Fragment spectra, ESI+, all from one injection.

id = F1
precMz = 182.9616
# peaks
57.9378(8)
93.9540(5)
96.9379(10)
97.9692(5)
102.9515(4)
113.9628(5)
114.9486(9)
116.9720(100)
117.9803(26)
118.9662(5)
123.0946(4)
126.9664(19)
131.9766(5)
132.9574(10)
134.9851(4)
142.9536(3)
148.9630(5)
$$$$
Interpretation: Likely inorganic or metal-containing ion. Confidence 0.80. It comes off at 13.2 min.

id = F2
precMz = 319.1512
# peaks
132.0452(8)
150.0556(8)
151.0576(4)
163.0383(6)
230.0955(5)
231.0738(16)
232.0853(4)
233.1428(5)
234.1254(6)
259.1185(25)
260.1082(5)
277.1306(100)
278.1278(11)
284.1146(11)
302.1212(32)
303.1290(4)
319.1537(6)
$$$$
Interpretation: Tentative composition C14H19N6O3+. Confidence 0.77. It comes off at 2.0 min.
Peaks: 319.1537: C14H19N6O3+ (precursor); 284.1146: C14H14N5O2+ (loss of H2O + NH3); 277.1306: C13H17N4O3+ (loss of CH2N2); 259.1185: C13H15N4O2+ (loss of CH4N2O); 231.0738: C10H9N5O2+•; 163.0383: C9H7O3+; 150.0556: C8H8NO2+; 132.0452: C8H6NO+

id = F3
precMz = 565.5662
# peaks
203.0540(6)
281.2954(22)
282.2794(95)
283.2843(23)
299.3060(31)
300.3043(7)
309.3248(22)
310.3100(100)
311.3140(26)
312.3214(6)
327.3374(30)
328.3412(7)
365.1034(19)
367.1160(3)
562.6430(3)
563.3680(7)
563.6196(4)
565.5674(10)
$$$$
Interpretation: [M+H]+ of C36H72N2O2; probably N-[2-(hexadecanoylamino)ethyl]octadecanamide, CCCCCCCCCCCCCCCCCC(=O)NCCNC(=O)CCCCCCCCCCCCCCC or a near isomer. Confidence 0.73. It comes off at 13.1 min.
Candidates for C36H72N2O2 [M+H]+, with the chance of each: N-[2-(hexadecanoylamino)ethyl]octadecanamide, CCCCCCCCCCCCCCCCCC(=O)NCCNC(=O)CCCCCCCCCCCCCCC: 0.73; not listed: 0.27
Peaks: 565.5674: C36H73N2O2+ (precursor); 327.3374: C20H43N2O+; 310.3100: C20H40NO+; 309.3248: C20H41N2+; 299.3060: C18H39N2O+; 282.2794: C18H36NO+; 281.2954: C18H37N2+

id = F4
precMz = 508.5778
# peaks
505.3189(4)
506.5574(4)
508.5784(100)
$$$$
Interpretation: Tentative composition C35H74N+. This scan alone may not settle the call. It comes off at 12.6 min.

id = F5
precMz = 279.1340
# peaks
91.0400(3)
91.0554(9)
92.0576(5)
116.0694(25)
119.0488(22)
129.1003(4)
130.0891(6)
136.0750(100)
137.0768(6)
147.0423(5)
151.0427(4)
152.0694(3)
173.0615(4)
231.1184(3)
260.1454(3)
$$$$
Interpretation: [M+H]+ of C14H18N2O4; probably tyrosyl-proline, NC(Cc1ccc(O)cc1)C(=O)N1CCCC1C(=O)O or a near isomer. This scan alone may not settle the call. Confidence 0.74. It comes off at 0.7 min.
Candidates for C14H18N2O4 [M+H]+, with the chance of each: tyrosyl-proline, NC(Cc1ccc(O)cc1)C(=O)N1CCCC1C(=O)O: 0.74; not listed: 0.26
Peaks: 136.0750: C8H10NO+; 119.0488: C8H7O+

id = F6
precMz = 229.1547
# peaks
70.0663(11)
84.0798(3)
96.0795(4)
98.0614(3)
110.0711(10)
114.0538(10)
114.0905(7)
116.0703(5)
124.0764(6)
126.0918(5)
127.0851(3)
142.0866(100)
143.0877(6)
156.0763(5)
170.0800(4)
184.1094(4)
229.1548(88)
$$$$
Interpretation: [M]+ of C11H21N2O3; best candidate, uncertain: Tmap, CC(C(=O)N1CCCC1C(=O)[O-])[N+](C)(C)C. Confidence 0.67. It comes off at 0.4 min.
Candidates, with the chance of each: Tmap, CC(C(=O)N1CCCC1C(=O)[O-])[N+](C)(C)C as [M]+: 0.67; C[N+](C)(C)CCC(=O)N1CCCC1C(=O)O as [M]+ (in silico): 0.03; not listed: 0.30
Peaks: 229.1548: C11H21N2O3+ (precursor); 142.0866: C7H12NO2+ (loss of C4H9NO); 126.0918: C7H12NO+; 124.0764: C7H10NO+; 116.0703: C5H10NO2+; 114.0905: C6H12NO+

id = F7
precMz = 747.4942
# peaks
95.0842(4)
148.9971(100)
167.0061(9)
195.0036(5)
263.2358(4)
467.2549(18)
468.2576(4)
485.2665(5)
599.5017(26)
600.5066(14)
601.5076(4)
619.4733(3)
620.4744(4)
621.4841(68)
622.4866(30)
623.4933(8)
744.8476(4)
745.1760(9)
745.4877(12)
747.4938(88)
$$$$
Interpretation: [M+Na]+ of C41H73O8P; a weak lead is CCCCCC=CCC=CCCCCCCCC(=O)OCC(COP(=O)(O)OCC)OC(=O)CCCCCCCC=CCC=CCCCCC or something close to it. Likely class: Glycerophospholipids. Confidence 0.52. It comes off at 13.1 min.
Candidates for C41H73O8P [M+Na]+, with the chance of each: CCCCCC=CCC=CCCCCCCCC(=O)OCC(COP(=O)(O)OCC)OC(=O)CCCCCCCC=CCC=CCCCCC: 0.52; CCCC=CCC=CCCCCCCCC(=O)OCC(COP(=O)(O)OCC)OC(=O)CCCCCCCCCC=CCC=CCCCCC: 0.07; CCCCC=CCC=CCCCCCCCC(=O)OCC(COP(=O)(O)OCC)OC(=O)CCCCCCCC=CCC=CCCCCCC: 0.03; not listed: 0.38
Peaks: 747.4938: C41H73NaO8P+ (precursor); 195.0036: C3H9NaO6P+; 148.9971: C2H7NaO4P+

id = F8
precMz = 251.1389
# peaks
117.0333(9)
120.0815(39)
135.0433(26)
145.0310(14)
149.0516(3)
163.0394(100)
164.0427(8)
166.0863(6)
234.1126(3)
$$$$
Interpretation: [M+H]+ of C13H18N2O3; best candidate, uncertain: Caffeoyl putrescin, NCCCCNC(=O)C=Cc1ccc(O)c(O)c1. Confidence 0.59. It comes off at 0.8 min.
Candidates for C13H18N2O3 [M+H]+, with the chance of each: Caffeoyl putrescin, NCCCCNC(=O)C=Cc1ccc(O)c(O)c1: 0.59; 4,4-diamino-1-(3,4-dihydroxyphenyl)hept-1-en-3-one, CCCC(N)(N)C(=O)C=Cc1ccc(O)c(O)c1: 0.04; 6,6-diamino-1-(3,4-dihydroxyphenyl)-4-methylhex-1-en-3-one, CC(CC(N)N)C(=O)C=Cc1ccc(O)c(O)c1: 0.03; not listed: 0.34
Peaks: 166.0863: C9H12NO2+ (loss of C4H7NO); 163.0394: C9H7O3+ (loss of C4H12N2); 135.0433: C8H7O2+; 120.0815: C8H10N+; 117.0333: C8H5O+

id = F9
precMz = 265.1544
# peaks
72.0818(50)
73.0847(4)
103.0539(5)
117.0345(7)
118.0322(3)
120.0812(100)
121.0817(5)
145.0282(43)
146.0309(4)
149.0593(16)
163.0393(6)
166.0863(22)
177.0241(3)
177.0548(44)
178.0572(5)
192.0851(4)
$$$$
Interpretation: Likely Feruloylputrescine, COc1cc(C=CC(=O)NCCCCN)ccc1O (C14H20N2O3, [M+H]+). Confidence 0.88. It comes off at 2.1 min.
Candidates for C14H20N2O3 [M+H]+, with the chance of each: Feruloylputrescine, COc1cc(C=CC(=O)NCCCCN)ccc1O: 0.88; not listed: 0.12
Peaks: 177.0548: C10H9O3+ feruloyl acylium; 166.0863: C9H12NO2+ (loss of C5H9NO); 163.0393: C9H7O3+ caffeoyl acylium; 149.0593: C9H9O2+; 145.0282: C9H5O2+; 120.0812: C8H10N+; 117.0345: C8H5O+; 103.0539: C8H7+; 72.0818: C4H10N+

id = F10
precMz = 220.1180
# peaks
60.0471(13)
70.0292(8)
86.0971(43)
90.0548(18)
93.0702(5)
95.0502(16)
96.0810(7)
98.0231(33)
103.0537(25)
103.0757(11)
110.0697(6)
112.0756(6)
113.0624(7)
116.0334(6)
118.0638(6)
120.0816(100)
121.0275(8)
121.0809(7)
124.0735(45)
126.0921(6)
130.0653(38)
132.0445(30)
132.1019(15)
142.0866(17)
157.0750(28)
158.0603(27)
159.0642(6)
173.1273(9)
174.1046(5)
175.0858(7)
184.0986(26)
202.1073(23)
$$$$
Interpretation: Likely pantothenic acid, CC(C)(CO)C(O)C(=O)NCCC(=O)O (C9H17NO5, [M+H]+). Confidence 0.85. It comes off at 0.6 min.
Candidates for C9H17NO5 [M+H]+, with the chance of each: pantothenic acid, CC(C)(CO)C(O)C(=O)NCCC(=O)O: 0.85; not listed: 0.15
Peaks: 202.1073: C9H16NO4+ (loss of H2O); 142.0866: C7H12NO2+ (loss of C2H6O3); 132.1019: C6H14NO2+ (loss of C3H4O3); 132.0445: C8H6NO+ (loss of CH12O4); 130.0653: C9H8N+ (loss of H10O5); 126.0921: C7H12NO+ (loss of C2H6O4); 121.0275: C7H5O2+ (loss of C2H13NO3); 120.0816: C8H10N+; 116.0334: C4H6NO3+; 112.0756: C6H10NO+; 103.0757: C5H11O2+; 103.0537: C8H7+; 98.0231: C4H4NO2+; 96.0810: C6H10N+; 95.0502: C6H7O+; 93.0702: C7H9+; 90.0548: C3H8NO2+; 86.0971: C5H12N+; 70.0292: C3H4NO+

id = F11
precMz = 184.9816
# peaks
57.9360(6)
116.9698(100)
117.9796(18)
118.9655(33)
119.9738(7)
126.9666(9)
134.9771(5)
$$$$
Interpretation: Likely inorganic or metal-containing ion. Confidence 0.80. It comes off at 11.4 min.

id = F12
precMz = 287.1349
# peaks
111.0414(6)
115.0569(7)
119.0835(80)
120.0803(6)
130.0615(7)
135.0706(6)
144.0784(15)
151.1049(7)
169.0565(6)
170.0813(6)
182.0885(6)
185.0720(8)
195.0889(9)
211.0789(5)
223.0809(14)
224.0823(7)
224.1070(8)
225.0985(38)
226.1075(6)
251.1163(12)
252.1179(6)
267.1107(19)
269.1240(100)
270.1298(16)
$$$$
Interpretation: Mass differences fit H2O to 269.1240. Fragments with one fitting formula: 120.0803 C8H10N+. It comes off at 3.6 min.

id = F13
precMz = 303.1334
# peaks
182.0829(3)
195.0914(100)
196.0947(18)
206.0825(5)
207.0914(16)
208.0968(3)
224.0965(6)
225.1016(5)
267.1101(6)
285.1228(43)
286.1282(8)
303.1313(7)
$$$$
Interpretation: [M+H]+ of C16H18N2O4; best candidate, uncertain: Aspergillspin B, OCC(O)C(O)CC(O)c1nccc2c1[nH]c1ccccc12. Confidence 0.63. It comes off at 2.3 min.
Candidates for C16H18N2O4 [M+H]+, with the chance of each: Aspergillspin B, OCC(O)C(O)CC(O)c1nccc2c1[nH]c1ccccc12: 0.63; not listed: 0.37
Peaks: 303.1313: C16H19N2O4+ (precursor); 285.1228: C16H17N2O3+ (loss of H2O); 225.1016: C14H13N2O+ (loss of C2H6O3); 207.0914: C14H11N2+ (loss of C2H8O4); 206.0825: C11H12NO3+ (loss of C5H7NO); 195.0914: C13H11N2+

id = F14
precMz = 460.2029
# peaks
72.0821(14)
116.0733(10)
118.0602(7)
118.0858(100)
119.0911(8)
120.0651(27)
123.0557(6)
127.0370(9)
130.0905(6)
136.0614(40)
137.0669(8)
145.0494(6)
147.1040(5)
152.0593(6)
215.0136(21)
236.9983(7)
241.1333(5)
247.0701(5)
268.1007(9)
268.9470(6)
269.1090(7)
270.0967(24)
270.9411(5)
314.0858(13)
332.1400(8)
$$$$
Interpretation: Fragments with one fitting formula: 120.0651 C4H10NO3+, 118.0858 C5H12NO2+. It comes off at 0.3 min.

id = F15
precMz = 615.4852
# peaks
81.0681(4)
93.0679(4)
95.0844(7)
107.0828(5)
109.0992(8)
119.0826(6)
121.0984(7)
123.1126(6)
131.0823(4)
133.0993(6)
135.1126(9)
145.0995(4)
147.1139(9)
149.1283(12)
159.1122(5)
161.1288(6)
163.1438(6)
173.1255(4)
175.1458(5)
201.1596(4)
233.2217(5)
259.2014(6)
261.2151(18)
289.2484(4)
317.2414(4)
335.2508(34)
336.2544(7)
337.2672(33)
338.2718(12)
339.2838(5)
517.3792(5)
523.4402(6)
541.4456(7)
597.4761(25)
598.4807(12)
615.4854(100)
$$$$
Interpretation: Mass differences fit H2O to 597.4761. Fragments with one fitting formula: 163.1438 C7H19N2O2+, 149.1283 C6H17N2O2+, 135.1126 C5H15N2O2+. It comes off at 9.9 min.

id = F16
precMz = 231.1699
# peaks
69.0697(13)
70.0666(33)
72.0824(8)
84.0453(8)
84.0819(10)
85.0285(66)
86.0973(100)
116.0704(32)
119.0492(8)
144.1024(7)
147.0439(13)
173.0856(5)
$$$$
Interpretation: [M+H]+ of C11H22N2O3; a weak lead is ValylIsoleucine, CCC(C)C(NC(=O)C(N)C(C)C)C(=O)O or something close to it. Confidence 0.60. It comes off at 0.8 min.
Peaks: 144.1024: C7H14NO2+ (loss of C4H9NO); 119.0492: C8H7O+; 116.0704: C5H10NO2+; 86.0973: C5H12N+; 85.0285: C4H5O2+; 84.0453: C4H6NO+; 69.0697: C5H9+

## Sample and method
Source given for the study: food metagenome
Instrument: maXis
Study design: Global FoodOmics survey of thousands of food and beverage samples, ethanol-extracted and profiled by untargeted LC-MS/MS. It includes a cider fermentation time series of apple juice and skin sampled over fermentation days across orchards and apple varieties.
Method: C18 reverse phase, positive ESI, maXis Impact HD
Material: food
Study: GFOP - Food - Plate1-26;28
Tags: Food, Global FoodOmics, GFOP, Beverage
